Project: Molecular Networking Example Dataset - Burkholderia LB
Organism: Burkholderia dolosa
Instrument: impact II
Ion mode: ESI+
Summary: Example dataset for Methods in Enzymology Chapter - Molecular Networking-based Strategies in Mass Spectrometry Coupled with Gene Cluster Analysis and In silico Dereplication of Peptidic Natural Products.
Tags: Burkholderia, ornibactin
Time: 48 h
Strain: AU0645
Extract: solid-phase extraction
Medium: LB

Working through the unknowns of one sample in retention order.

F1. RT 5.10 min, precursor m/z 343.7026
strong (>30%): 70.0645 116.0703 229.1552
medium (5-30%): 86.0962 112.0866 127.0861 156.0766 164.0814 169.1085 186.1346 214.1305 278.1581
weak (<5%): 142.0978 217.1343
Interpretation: Fragments with one fitting formula: 116.0703 C5H10NO2+, 86.0962 C5H12N+, 70.0645 C4H8N+. Formula: undetermined. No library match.

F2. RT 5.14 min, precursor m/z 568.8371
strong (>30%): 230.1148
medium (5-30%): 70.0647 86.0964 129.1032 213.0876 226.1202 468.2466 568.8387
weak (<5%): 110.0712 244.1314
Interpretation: Fragments with one fitting formula: 86.0964 C5H12N+, 70.0647 C4H8N+. Formula: undetermined. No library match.

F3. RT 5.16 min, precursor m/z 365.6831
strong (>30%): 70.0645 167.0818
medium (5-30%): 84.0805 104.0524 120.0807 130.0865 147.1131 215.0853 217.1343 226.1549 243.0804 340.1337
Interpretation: Fragments with one fitting formula: 84.0805 C5H10N+, 70.0645 C4H8N+. Formula: undetermined. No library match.

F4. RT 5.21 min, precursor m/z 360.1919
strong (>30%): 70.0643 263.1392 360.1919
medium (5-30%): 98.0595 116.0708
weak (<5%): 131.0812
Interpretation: Fragment formulas: 263.1392 C14H19N2O3+, 70.0643 C4H8N+. Tentatively Pro-Pro-Phe, O=C(O)C(Cc1ccccc1)NC(=O)C1CCCN1C(=O)C1CCCN1 or a related isomer (C19H25N3O4, [M+H]+).
Candidates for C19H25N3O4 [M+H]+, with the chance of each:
Pro-Pro-Phe, O=C(O)C(Cc1ccccc1)NC(=O)C1CCCN1C(=O)C1CCCN1 (66%)
something else (34%)

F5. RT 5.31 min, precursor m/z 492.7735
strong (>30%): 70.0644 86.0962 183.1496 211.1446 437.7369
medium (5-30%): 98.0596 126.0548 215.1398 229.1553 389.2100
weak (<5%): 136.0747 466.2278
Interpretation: Fragments with one fitting formula: 86.0962 C5H12N+, 70.0644 C4H8N+. Formula: undetermined. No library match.

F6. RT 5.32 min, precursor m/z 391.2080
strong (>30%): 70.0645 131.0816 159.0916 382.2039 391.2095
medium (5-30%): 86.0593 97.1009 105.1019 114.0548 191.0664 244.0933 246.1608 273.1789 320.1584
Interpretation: Fragments with one fitting formula: 105.1019 C4H13N2O+, 97.1009 C7H13+, 86.0593 C4H8NO+, 70.0645 C4H8N+. Formula: undetermined. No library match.

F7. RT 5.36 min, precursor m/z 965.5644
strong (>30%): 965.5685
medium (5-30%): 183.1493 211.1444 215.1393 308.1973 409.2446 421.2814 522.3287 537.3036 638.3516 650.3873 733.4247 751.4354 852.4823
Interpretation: Tentatively CCC(C)C(N)C(=O)N1CCCC1C(=O)N1CCCC1C(=O)NC(CC(C)C)C(=O)NC(C(=O)NC(CCC(N)=O)C(=O)NC(C(=O)N1CCCC1C(=O)NC(C(=O)O)C(C)C)C(C)O)C(C)O or a related isomer (C45H76N10O13, [M+H]+). Likely class: Polypeptides.
Candidates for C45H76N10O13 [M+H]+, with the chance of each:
CCC(C)C(N)C(=O)N1CCCC1C(=O)N1CCCC1C(=O)NC(CC(C)C)C(=O)NC(C(=O)NC(CCC(N)=O)C(=O)NC(C(=O)N1CCCC1C(=O)NC(C(=O)O)C(C)C)C(C)O)C(C)O (51%)
something else (49%)

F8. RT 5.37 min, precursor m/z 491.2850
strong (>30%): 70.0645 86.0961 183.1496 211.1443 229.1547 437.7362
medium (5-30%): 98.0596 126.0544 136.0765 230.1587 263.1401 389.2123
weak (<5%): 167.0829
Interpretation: Fragment formulas: 229.1547 C11H21N2O3+, 211.1443 C11H19N2O2+, 183.1496 C10H19N2O+, 70.0645 C4H8N+. Ion formula probably C25H39N4O6+.

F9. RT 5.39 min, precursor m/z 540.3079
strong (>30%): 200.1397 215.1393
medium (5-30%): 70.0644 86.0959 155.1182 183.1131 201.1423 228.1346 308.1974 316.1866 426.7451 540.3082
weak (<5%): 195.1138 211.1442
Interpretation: Fragments with one fitting formula: 86.0959 C5H12N+, 70.0644 C4H8N+. Formula: undetermined. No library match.

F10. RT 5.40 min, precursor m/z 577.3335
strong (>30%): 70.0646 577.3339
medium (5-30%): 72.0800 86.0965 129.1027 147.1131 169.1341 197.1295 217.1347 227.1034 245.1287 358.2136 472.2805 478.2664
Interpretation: Fragments with one fitting formula: 86.0965 C5H12N+, 72.0800 C4H10N+, 70.0646 C4H8N+. Formula: undetermined. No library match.

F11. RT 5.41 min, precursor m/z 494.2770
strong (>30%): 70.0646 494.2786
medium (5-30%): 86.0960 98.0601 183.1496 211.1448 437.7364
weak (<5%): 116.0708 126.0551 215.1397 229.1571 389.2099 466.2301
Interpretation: Fragments with one fitting formula: 116.0708 C5H10NO2+, 86.0960 C5H12N+, 70.0646 C4H8N+. Formula: undetermined. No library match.

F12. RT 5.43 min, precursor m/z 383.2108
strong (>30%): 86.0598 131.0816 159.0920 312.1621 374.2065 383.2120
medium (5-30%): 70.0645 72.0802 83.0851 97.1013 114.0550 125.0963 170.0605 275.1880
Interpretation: Fragments with one fitting formula: 114.0550 C5H8NO2+, 97.1013 C7H13+, 86.0598 C4H8NO+, 83.0851 C6H11+, 72.0802 C4H10N+, 70.0645 C4H8N+. Formula: undetermined. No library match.

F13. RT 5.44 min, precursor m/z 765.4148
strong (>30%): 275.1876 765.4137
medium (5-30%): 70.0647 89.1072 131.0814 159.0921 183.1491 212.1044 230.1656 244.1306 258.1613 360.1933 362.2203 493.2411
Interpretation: Fragments with one fitting formula: 89.1072 C4H13N2+, 70.0647 C4H8N+. Formula: undetermined. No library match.

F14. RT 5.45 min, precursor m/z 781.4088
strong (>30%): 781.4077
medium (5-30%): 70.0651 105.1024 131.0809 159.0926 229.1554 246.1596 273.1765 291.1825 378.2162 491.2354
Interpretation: Fragments with one fitting formula: 105.1024 C4H13N2O+, 70.0651 C4H8N+. Formula: undetermined. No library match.

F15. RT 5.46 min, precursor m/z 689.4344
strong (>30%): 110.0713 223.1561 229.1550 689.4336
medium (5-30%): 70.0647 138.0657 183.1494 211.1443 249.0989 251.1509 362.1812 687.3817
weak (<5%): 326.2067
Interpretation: Fragment formulas: 229.1550 C11H21N2O3+, 223.1561 C11H19N4O+, 110.0713 C5H8N3+. Tentatively CC(C)CC(NC(=O)C1CCCN1C(=O)C(CC(C)C)NC(=O)C1CCCN1C(=O)C(CC(C)C)NC(=O)C(N)Cc1cnc[nH]1)C(=O)O or a related isomer (C34H56N8O7, [M+H]+).
Candidates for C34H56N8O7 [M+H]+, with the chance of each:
CC(C)CC(NC(=O)C1CCCN1C(=O)C(CC(C)C)NC(=O)C1CCCN1C(=O)C(CC(C)C)NC(=O)C(N)Cc1cnc[nH]1)C(=O)O (31%)
CC(C)CC(N)C(=O)NC(Cc1cnc[nH]1)C(=O)NC(CC(C)C)C(=O)N1CCCC1C(=O)NC(CC(C)C)C(=O)N1CCCC1C(=O)O (4%)
something else (65%)

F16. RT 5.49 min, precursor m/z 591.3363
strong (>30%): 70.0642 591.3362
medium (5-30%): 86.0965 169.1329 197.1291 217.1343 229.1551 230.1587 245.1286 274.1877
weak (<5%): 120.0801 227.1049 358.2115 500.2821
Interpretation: Fragments with one fitting formula: 86.0965 C5H12N+, 70.0642 C4H8N+. Formula: undetermined. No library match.

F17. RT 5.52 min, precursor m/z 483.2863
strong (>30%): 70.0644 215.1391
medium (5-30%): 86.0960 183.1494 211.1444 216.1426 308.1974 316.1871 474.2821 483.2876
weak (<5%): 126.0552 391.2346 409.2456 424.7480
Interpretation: Fragments with one fitting formula: 86.0960 C5H12N+, 70.0644 C4H8N+. Formula: undetermined. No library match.

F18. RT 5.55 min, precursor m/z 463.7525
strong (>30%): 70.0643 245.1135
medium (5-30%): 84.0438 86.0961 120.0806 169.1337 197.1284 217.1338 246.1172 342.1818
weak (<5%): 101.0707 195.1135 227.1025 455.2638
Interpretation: Fragments with one fitting formula: 86.0961 C5H12N+, 70.0643 C4H8N+. Formula: undetermined. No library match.

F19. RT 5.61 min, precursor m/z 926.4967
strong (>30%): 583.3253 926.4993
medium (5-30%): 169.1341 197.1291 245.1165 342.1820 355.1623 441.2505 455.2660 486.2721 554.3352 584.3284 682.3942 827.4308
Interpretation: Assigned ions: 827.4308 C40H59N8O11+, 197.1291 C10H17N2O2+, 169.1341 C9H17N2O+. Ion formula probably C45H68N9O12+.
Candidates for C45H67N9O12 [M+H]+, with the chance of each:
CCC(C)C(NC(=O)C(Cc1ccccc1)NC(=O)C1CCCN1C(=O)C1CCCN1C(=O)C(N)C(C)C)C(=O)NC(CCC(N)=O)C(=O)N1CCCC1C(=O)NC(CCC(=O)O)C(=O)O (11%)
CC(C)CC(NC(=O)C(Cc1ccccc1)NC(=O)C1CCCN1C(=O)C1CCCN1C(=O)C(N)C(C)C)C(=O)NC(CCC(N)=O)C(=O)N1CCCC1C(=O)NC(CCC(=O)O)C(=O)O (in silico) (3%)
something else (86%)

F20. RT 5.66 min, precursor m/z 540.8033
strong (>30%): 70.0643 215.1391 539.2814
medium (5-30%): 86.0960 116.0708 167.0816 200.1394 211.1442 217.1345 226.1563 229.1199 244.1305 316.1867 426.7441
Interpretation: Fragments with one fitting formula: 116.0708 C5H10NO2+, 86.0960 C5H12N+, 70.0643 C4H8N+. Formula: undetermined. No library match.

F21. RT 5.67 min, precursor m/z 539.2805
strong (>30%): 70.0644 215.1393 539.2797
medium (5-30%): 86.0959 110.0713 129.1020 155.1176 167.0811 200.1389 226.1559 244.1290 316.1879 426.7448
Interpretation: Fragments with one fitting formula: 86.0959 C5H12N+, 70.0644 C4H8N+. Formula: undetermined. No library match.

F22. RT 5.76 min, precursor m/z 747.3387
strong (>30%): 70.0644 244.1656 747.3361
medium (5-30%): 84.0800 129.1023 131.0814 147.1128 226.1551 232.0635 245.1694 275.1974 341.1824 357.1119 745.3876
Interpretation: Fragments with one fitting formula: 84.0800 C5H10N+, 70.0644 C4H8N+. Formula: undetermined. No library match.

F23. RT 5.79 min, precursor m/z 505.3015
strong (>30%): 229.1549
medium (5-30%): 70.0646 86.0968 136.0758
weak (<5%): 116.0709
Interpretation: Main product ions: 229.1549 C11H21N2O3+, 136.0758 C8H10NO+, 70.0646 C4H8N+. Tentatively CCC(C)C(NC(=O)C1CCCN1C(=O)C(NC(=O)C(N)Cc1ccc(O)cc1)C(C)CC)C(=O)O or a related isomer (C26H40N4O6, [M+H]+).

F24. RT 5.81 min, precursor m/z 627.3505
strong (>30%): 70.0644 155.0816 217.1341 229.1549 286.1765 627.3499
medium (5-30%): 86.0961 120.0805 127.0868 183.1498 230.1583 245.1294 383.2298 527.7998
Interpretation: Fragment formulas: 286.1765 C13H24N3O4+, 229.1549 C11H21N2O3+, 155.0816 C7H11N2O2+, 70.0644 C4H8N+. Tentatively Isoleucine, L-prolyl-phenylalanyl-prolylglycyl-prolyl-, CCC(C)C(NC(=O)C1CCCN1C(=O)CNC(=O)C1CCCN1C(=O)C(Cc1ccccc1)NC(=O)C1CCCN1)C(=O)O or a related isomer (C32H46N6O7, [M+H]+). Likely class: Polypeptides.
Candidates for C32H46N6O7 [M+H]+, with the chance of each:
Isoleucine, L-prolyl-phenylalanyl-prolylglycyl-prolyl-, CCC(C)C(NC(=O)C1CCCN1C(=O)CNC(=O)C1CCCN1C(=O)C(Cc1ccccc1)NC(=O)C1CCCN1)C(=O)O (69%)
CC(C)CC(NC(=O)C1CCCN1C(=O)CNC(=O)C1CCCN1C(=O)C(Cc1ccccc1)NC(=O)C1CCCN1)C(=O)O (in silico) (3%)
something else (28%)

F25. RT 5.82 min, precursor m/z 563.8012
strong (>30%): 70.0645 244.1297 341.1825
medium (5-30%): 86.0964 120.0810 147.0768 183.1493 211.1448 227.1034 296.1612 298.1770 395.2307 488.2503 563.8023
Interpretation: Fragments with one fitting formula: 120.0810 C8H10N+, 86.0964 C5H12N+, 70.0645 C4H8N+. Formula: undetermined. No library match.

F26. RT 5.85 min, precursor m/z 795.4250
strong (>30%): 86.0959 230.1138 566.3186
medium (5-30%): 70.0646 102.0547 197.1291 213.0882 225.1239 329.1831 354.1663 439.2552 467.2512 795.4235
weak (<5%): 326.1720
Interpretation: Main product ions: 225.1239 C11H17N2O3+, 197.1291 C10H17N2O2+, 102.0547 C4H8NO2+, 86.0959 C5H12N+. Ion C36H59N8O12+, likely [M+H]+ of C36H58N8O12; structure open.

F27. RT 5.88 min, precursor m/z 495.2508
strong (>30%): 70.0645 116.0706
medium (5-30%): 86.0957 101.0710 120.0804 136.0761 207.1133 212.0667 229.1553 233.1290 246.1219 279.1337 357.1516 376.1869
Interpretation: Ion formula probably C22H35N6O7+. This spectrum alone may not be enough to confirm it.
Candidates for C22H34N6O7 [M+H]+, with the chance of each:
NCC(=O)N1CCCC1C(=O)N1CCCC1C(=O)N1CCCC1C(=O)NC(CCC(N)=O)C(=O)O (in silico) (10%)
something else (90%)

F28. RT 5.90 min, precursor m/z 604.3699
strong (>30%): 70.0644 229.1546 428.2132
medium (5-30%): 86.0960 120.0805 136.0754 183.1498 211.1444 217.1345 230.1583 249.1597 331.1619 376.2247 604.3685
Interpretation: Main product ions: 229.1546 C11H21N2O3+, 70.0644 C4H8N+. Tentatively CCC(C)C(NC(=O)C(N)Cc1ccc(O)cc1)C(=O)NC(C(=O)N1CCCC1C(=O)NC(CC(C)C)C(=O)O)C(C)C or a related isomer (C31H49N5O7, [M+H]+). Likely class: Polypeptides.
Candidates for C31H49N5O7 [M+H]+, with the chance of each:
CCC(C)C(NC(=O)C(N)Cc1ccc(O)cc1)C(=O)NC(C(=O)N1CCCC1C(=O)NC(CC(C)C)C(=O)O)C(C)C (10%)
something else (90%)

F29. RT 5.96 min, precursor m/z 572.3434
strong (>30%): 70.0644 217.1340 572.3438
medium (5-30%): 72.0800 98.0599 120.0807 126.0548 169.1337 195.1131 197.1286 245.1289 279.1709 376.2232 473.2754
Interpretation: Assigned ions: 217.1340 C13H17N2O+, 70.0644 C4H8N+. Tentatively CC(C)CC(NC(=O)C(Cc1ccccc1)NC(=O)C1CCCN1C(=O)C1CCCN1C(=O)C(N)C(C)C)C(=O)O or a related isomer (C30H45N5O6, [M+H]+). Likely class: Polypeptides.
Candidates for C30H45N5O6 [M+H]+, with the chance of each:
CC(C)CC(NC(=O)C(Cc1ccccc1)NC(=O)C1CCCN1C(=O)C1CCCN1C(=O)C(N)C(C)C)C(=O)O (62%)
something else (38%)
